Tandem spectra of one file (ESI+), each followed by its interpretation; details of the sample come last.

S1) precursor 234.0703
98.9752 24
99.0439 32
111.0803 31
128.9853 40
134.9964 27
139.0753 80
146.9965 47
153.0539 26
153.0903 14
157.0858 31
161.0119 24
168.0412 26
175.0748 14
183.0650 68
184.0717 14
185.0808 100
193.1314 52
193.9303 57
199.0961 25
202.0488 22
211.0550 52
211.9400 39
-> No confident formula. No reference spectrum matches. Retention time: 1.9 min.

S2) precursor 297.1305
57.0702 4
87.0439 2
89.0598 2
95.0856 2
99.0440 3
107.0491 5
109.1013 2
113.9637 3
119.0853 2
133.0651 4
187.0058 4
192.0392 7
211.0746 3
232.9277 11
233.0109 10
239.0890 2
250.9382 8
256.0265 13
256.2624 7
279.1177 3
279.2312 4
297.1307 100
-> Best ion formula, uncertain: C13H22NaO6+. A better scan would help confirm this. Retention time: 1.9 min.

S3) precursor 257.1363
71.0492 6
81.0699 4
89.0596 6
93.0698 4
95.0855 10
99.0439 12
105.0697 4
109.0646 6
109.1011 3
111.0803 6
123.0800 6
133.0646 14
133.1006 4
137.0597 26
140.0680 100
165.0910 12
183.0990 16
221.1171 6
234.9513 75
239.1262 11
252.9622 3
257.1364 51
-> Precursor loses H2O to 239.1262. Small ions: 123.0800 C8H11O+, 111.0803 C7H11O+, 109.0646 C7H9O+, 99.0439 C5H7O2+, 95.0855 C7H11+, 89.0596 C4H9O2+, 71.0492 C4H7O+. No confident formula. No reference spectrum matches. Retention time: 1.9 min.

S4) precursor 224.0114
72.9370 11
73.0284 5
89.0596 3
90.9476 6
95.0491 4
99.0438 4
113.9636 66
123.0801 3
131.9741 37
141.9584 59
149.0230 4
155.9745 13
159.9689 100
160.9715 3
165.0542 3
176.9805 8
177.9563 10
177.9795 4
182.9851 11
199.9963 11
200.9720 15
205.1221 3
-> Likely iron adduct ion: FeC7H10N3O2+. Confidence 0.86. Retention time: 1.9 min.

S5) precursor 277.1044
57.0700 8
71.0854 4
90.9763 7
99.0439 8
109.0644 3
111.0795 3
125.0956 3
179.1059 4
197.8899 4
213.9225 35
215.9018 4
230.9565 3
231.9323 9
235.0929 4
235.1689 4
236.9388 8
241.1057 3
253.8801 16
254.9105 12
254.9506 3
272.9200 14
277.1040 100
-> Best ion formula, uncertain: C13H18NaO5+. A better scan would help confirm this. Retention time: 1.9 min.

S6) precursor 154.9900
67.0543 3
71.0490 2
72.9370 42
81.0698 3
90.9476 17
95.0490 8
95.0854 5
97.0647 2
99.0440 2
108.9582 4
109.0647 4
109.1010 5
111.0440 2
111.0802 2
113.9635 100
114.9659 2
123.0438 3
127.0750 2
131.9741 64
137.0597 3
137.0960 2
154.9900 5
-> Reads as inorganic or metal-containing ion. Confidence 0.80. Retention time: 1.9 min.

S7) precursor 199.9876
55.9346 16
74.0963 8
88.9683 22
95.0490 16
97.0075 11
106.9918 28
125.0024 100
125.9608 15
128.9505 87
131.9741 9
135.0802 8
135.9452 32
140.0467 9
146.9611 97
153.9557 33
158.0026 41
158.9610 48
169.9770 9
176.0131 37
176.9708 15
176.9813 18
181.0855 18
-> Likely iron adduct ion: FeC5H8N2O3+. Confidence 0.95. Retention time: 1.9 min.

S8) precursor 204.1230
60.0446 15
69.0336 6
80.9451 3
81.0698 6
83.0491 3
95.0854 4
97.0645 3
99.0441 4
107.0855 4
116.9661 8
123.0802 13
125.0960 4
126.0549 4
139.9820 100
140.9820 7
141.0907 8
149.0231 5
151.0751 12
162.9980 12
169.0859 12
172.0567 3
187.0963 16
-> C9H18NO4+; most likely C9H14O4 as [M+NH4]+. No structure assigned. Much of the strong signal is not assigned to this ion. Retention time: 1.9 min.

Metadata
Source given for the study: built environment
MS platform: Q Exactive
Run details: extract: 50% ethanol; method: C18 positive ESI Q Exactive Plus; setting: research building; surface location: building_door_handle; material: metal surface swab
Project: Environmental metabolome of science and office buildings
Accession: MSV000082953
